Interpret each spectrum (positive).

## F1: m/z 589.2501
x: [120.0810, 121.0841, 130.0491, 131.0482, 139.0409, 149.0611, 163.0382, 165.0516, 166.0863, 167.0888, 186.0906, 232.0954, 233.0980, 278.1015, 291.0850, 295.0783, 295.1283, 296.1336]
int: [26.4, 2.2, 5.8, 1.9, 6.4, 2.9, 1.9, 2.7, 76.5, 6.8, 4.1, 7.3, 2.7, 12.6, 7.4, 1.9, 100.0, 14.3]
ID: The ion is C28H37N4O10+. Likely class: Carboxylic acids and derivatives. (p = 1.00). tR 1.5 min.
Peak formulas, by exact mass: 278.1015 C12H14N4O4+•; 166.0863 C9H12NO2+; 120.0810 C8H10N+

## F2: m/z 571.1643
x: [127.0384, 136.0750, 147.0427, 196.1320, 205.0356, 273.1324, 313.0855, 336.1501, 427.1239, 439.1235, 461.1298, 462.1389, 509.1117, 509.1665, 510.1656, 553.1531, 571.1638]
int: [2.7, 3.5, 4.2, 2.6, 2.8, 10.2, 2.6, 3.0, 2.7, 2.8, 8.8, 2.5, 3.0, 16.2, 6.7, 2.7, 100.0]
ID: Ion formula probably C23H32NaO15+. A better scan would help confirm this. (p = 0.87). tR 2.8 min.
Peak formulas, by exact mass: 571.1638 precursor; 553.1531 C23H30NaO14+ (loss of H2O); 462.1389 C19H26O13+•; 461.1298 C19H25O13+; 427.1239 C19H23O11+; 273.1324 C11H22NaO6+; 205.0356 C7H9O7+; 147.0427 C7H8NaO2+; 127.0384 C6H7O3+

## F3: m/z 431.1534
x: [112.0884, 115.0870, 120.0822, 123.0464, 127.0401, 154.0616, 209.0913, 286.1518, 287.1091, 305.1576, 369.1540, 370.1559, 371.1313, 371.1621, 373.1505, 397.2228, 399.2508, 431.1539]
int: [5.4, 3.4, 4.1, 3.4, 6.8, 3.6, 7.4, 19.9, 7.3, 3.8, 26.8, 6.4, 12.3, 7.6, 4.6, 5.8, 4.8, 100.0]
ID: Small ions: 154.0616 C6H8N3O2+, 115.0870 C5H11N2O+. Formula: undetermined. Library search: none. tR 3.0 min.

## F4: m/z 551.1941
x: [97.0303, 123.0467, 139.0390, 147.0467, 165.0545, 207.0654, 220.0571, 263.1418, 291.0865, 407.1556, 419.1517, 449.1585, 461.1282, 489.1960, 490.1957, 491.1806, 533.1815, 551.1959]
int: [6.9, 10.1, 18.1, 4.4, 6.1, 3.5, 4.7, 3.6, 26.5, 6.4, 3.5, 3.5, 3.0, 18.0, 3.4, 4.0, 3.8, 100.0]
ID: C21H36NaO15+; most likely C21H36O15 as [M+Na]+. No structure assigned. A better scan would help confirm this. (p = 0.84). tR 3.1 min.
Peak formulas, by exact mass: 551.1959 precursor; 489.1960 C20H34NaO12+ (loss of CH2O3); 461.1282 C17H26NaO13+ (loss of C4H10O2); 407.1556 C17H27O11+; 291.0865 C15H15O6+; 207.0654 C11H11O4+; 165.0545 C9H9O3+; 139.0390 C7H7O3+

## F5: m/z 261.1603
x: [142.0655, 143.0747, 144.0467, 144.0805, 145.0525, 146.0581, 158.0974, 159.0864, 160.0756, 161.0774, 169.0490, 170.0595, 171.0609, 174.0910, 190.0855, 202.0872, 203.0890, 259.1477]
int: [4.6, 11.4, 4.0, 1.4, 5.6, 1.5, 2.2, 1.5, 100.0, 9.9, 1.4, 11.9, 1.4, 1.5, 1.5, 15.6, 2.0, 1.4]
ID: Ion formula probably C15H21N2O2+. This ion alone may not settle the call. (p = 0.55). tR 3.3 min.
Peak formulas, by exact mass: 202.0872 C12H12NO2+ (loss of C3H9N); 160.0756 C10H10NO+; 142.0655 C10H8N+

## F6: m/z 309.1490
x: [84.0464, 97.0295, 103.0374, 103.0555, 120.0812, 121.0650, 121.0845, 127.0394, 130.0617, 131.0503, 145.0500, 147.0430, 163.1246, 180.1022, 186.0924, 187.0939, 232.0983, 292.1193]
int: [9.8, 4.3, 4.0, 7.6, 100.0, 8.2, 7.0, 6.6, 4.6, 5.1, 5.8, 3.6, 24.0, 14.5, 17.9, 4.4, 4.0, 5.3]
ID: Small ions: 145.0500 C6H9O4+, 127.0394 C6H7O3+, 121.0650 C8H9O+, 120.0812 C8H10N+. Formula: undetermined. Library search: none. tR 3.4 min.

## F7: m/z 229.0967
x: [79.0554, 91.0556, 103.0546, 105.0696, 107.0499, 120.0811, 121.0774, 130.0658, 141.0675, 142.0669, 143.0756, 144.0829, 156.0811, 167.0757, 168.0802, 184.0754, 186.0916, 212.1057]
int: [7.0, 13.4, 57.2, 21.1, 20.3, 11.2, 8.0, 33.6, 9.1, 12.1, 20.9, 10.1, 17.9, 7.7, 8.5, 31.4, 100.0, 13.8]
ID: Neutral losses: HNCO to 186.0916, CH3NO to 184.0754. Small ions: 156.0811 C11H10N+, 130.0658 C9H8N+, 120.0811 C8H10N+, 107.0499 C7H7O+, 105.0696 C8H9+, 103.0546 C8H7+. Formula candidates: C13H13N2O2+ 0.26. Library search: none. tR 3.7 min.

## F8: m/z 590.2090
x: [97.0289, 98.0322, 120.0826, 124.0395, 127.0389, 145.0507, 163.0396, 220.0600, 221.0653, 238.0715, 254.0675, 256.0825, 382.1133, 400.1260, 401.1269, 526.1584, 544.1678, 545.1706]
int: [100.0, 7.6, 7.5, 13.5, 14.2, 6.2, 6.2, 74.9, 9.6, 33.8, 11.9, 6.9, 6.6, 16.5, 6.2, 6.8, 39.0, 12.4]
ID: Neutral losses: C2H6O to 544.1678. Small ions: 127.0389 C6H7O3+, 124.0395 C6H6NO2+, 97.0289 C5H5O2+. Formula: undetermined. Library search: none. tR 3.7 min.

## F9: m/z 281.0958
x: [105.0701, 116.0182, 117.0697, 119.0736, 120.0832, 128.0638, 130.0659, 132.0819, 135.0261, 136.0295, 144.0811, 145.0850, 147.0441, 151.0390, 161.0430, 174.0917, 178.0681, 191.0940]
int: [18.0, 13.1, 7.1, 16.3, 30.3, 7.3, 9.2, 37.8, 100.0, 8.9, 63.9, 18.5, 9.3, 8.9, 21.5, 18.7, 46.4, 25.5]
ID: C13H17N2O3S+; most likely C13H16N2O3S as [M+H]+. No structure assigned. Likely class: Carboxylic acids and derivatives. (p = 0.84). tR 3.9 min.
Chance of each structure for C13H16N2O3S [M+H]+: O=C(O)CNC(=O)C1CSC(Cc2ccccc2)N1 (in silico), p=0.20; other, p=0.80
Peak formulas, by exact mass: 191.0940 C11H13NO2+•; 178.0681 C10H12NS+; 174.0917 C11H12NO+; 161.0430 C10H9S+; 151.0390 C8H7O3+; 147.0441 C9H7O2+; 144.0811 C10H10N+; 135.0261 C8H7S+; 132.0819 C9H10N+; 130.0659 C9H8N+; 119.0736 C8H9N+•; 117.0697 C9H9+; 105.0701 C8H9+

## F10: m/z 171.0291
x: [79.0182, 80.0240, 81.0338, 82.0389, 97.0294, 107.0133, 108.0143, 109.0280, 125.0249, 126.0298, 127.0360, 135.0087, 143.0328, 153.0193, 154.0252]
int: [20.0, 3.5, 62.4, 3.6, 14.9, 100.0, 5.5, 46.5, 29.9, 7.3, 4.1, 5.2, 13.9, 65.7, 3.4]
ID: Tentatively Gallic acid, O=C(O)c1cc(O)c(O)c(O)c1 (C7H6O5, [M+H]+). (p = 0.63). tR 4.0 min.
Chance of each structure for C7H6O5 [M+H]+: Gallic acid, O=C(O)c1cc(O)c(O)c(O)c1, p=0.63; 7-oxabicyclo[4.2.0]octa-1(6),2,4-triene-4,5,8,8-tetrol, Oc1ccc2c(c1O)OC2(O)O, p=0.06; other, p=0.31
Peak formulas, by exact mass: 153.0193 C7H5O4+ (loss of H2O); 109.0280 C6H5O2+ (loss of CH2O3); 97.0294 C5H5O2+ (loss of C2H2O3); 81.0338 C5H5O+ (loss of C2H2O4); 79.0182 C5H3O+ (loss of C2H4O4)

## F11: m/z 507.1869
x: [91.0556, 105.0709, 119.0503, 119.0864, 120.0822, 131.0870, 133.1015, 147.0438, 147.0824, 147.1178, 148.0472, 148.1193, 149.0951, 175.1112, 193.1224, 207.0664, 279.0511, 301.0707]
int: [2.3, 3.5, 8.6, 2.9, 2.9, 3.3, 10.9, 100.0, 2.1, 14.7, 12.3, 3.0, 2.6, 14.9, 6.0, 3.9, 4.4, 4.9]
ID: Small ions: 147.1178 C11H15+, 133.1015 C10H13+. Formula: undetermined. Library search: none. tR 4.2 min.

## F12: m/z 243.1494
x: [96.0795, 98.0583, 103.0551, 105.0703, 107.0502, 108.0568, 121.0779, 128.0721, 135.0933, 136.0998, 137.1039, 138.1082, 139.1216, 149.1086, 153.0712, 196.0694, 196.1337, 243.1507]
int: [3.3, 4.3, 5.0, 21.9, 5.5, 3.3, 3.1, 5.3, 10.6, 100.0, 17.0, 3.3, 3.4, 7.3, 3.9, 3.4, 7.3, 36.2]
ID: C15H19N2O+; most likely C15H18N2O as [M+H]+. No structure assigned. A better scan would help confirm this. (p = 0.86). tR 4.5 min.
Peak formulas, by exact mass: 243.1507 precursor; 149.1086 C9H13N2+ (loss of C6H6O); 136.0998 C8H12N2+•; 107.0502 C7H7O+; 105.0703 C8H9+; 103.0551 C8H7+

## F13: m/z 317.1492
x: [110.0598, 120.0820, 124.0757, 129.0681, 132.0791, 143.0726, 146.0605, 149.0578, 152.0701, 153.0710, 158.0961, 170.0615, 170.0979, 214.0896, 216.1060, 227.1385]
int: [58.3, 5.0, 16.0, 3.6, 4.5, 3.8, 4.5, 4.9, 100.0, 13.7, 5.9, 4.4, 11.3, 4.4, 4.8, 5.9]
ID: Ion formula probably C17H21N2O4+. A better scan would help confirm this. (p = 0.66). tR 4.6 min.
Peak formulas, by exact mass: 158.0961 C11H12N+; 152.0701 C8H10NO2+; 146.0605 C9H8NO+; 124.0757 C7H10NO+; 120.0820 C8H10N+; 110.0598 C6H8NO+

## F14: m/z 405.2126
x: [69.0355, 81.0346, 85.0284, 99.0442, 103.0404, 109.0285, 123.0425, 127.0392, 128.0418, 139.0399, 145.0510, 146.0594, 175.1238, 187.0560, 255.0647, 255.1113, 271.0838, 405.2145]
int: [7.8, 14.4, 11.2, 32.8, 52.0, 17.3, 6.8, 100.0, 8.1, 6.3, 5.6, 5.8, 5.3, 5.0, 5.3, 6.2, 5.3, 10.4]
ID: Small ions: 145.0510 C7H5N4+, 139.0399 C7H7O3+, 127.0392 C6H7O3+, 109.0285 C6H5O2+, 99.0442 C5H7O2+, 85.0284 C4H5O2+. Formula: undetermined. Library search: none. tR 4.7 min.

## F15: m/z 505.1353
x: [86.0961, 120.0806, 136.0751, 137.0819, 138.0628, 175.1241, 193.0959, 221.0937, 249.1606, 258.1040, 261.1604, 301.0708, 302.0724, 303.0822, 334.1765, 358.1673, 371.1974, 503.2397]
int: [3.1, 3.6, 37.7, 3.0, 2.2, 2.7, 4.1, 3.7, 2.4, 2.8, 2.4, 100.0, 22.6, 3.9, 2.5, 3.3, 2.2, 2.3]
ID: C24H25O12+; most likely C24H24O12 as [M+H]+. No structure assigned. A better scan would help confirm this. (p = 0.87). tR 4.7 min.
Chance of each structure for C24H24O12 [M+H]+: O=C(O)CC(=O)OCC1OC(Oc2cc(O)c3c(c2)OC(c2ccccc2)CC3=O)C(O)C(O)C1O (in silico), p=0.17; other, p=0.83
Peak formulas, by exact mass: 301.0708 C16H13O6+

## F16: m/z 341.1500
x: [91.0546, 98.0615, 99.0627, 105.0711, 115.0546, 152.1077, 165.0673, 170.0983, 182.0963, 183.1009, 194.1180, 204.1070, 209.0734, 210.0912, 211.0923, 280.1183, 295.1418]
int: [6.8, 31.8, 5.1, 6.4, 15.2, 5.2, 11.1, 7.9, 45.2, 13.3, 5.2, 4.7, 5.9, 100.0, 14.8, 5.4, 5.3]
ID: Small ions: 152.1077 C9H14NO+, 115.0546 C9H7+, 91.0546 C7H7+. Formula: undetermined. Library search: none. tR 4.8 min.

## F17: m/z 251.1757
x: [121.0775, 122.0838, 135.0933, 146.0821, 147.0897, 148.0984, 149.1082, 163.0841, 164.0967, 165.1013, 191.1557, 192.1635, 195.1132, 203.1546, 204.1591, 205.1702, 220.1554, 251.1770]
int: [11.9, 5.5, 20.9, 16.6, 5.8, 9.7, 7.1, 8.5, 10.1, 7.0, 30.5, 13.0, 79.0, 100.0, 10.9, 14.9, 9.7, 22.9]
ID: Ion formula probably C14H23N2O2+. This ion alone may not settle the call. (p = 0.87). tR 4.9 min.
Peak formulas, by exact mass: 251.1770 precursor; 205.1702 C13H21N2+ (loss of CH2O2); 203.1546 C13H19N2+ (loss of CH4O2); 195.1132 C10H15N2O2+ (loss of C4H8); 192.1635 C12H20N2+•; 191.1557 C12H19N2+ (loss of C2H4O2); 149.1082 C9H13N2+

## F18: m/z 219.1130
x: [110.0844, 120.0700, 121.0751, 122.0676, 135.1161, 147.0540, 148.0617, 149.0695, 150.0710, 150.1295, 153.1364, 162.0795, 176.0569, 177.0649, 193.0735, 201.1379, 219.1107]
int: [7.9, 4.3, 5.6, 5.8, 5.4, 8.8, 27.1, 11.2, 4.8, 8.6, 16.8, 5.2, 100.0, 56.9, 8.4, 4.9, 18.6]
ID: Ion formula probably C12H15N2O2+. tR 4.9 min.

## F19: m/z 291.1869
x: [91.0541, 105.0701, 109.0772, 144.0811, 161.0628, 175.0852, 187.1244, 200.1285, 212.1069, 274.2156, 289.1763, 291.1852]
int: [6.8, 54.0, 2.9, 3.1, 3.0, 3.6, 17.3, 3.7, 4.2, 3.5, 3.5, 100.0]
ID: Small ions: 144.0811 C10H10N+, 105.0701 C8H9+, 91.0541 C7H7+. Formula: undetermined. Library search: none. tR 5.0 min.

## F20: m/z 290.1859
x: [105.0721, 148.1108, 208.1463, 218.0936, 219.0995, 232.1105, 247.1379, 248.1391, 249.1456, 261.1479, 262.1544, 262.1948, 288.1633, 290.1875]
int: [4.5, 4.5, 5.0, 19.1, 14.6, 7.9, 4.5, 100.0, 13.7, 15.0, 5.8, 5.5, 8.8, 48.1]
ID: Neutral losses: C3H6 to 248.1391. Formula candidates: C16H24N3O2+ 0.15. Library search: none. tR 5.3 min.

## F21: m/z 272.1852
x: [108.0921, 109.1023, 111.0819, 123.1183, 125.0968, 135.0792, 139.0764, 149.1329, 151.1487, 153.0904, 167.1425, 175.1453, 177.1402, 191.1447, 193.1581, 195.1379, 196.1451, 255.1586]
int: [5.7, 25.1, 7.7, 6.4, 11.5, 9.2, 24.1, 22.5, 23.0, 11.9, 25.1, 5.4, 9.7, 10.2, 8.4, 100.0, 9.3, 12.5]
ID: C14H26NO4+; most likely C14H22O4 as [M+NH4]+. No structure assigned. A better scan would help confirm this. (p = 0.72). tR 5.5 min.
Peak formulas, by exact mass: 195.1379 C12H19O2+ (loss of C2H7NO2); 167.1425 C11H19O+; 151.1487 C11H19+; 149.1329 C11H17+; 139.0764 C8H11O2+; 125.0968 C8H13O+; 109.1023 C8H13+

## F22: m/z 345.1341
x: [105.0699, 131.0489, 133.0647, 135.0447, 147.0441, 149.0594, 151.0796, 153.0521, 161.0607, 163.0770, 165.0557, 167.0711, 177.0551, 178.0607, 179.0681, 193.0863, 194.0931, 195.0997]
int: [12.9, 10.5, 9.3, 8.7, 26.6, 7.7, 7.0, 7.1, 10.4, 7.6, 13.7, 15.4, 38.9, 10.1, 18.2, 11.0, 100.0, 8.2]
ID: Ion formula probably C19H21O6+. (p = 0.85). tR 5.6 min.
Peak formulas, by exact mass: 193.0863 C11H13O3+; 177.0551 C10H9O3+; 167.0711 C9H11O3+; 165.0557 C9H9O3+; 161.0607 C10H9O2+; 149.0594 C9H9O2+; 147.0441 C9H7O2+; 135.0447 C8H7O2+; 133.0647 C9H9O+; 131.0489 C9H7O+; 105.0699 C8H9+

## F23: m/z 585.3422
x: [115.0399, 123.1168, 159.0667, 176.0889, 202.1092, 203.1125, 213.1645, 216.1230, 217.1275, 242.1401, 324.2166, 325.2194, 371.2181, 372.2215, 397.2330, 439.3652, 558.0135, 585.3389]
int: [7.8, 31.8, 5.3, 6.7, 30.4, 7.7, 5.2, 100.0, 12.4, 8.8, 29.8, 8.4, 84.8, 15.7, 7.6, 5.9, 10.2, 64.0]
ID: Small ions: 159.0667 C8H7N4+, 123.1168 C9H15+, 115.0399 C5H7O3+. Formula: undetermined. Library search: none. tR 5.7 min.

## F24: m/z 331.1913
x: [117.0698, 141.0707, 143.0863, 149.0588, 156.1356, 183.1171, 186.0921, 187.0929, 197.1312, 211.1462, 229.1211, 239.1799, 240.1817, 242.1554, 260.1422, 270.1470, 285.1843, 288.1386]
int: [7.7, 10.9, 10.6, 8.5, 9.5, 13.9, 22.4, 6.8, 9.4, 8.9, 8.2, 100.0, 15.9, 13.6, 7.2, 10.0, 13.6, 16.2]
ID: Ion formula probably C20H27O4+. A better scan would help confirm this. (p = 0.84). tR 5.9 min.
Peak formulas, by exact mass: 239.1799 C18H23+ (loss of C2H4O4); 183.1171 C14H15+; 143.0863 C11H11+; 141.0707 C11H9+; 117.0698 C9H9+

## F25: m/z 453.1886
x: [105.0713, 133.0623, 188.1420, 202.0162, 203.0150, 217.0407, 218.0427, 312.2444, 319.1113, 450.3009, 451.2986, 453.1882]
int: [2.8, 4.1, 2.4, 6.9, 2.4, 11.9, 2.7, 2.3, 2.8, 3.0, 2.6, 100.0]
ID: The ion is C24H30NaO7+. This ion alone may not settle the call. tR 6.0 min.

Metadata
Source given for the study: food metagenome
Instrument: maXis
Method: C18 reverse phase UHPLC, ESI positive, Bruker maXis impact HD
Material: MMs_Peanut_Chocolate_Candies
Extract: ethanol-water (19:1)
Setting: solid material, frozen
Food category: food_source_complex
Study: GFOP - Food - Beverage - Data set 1
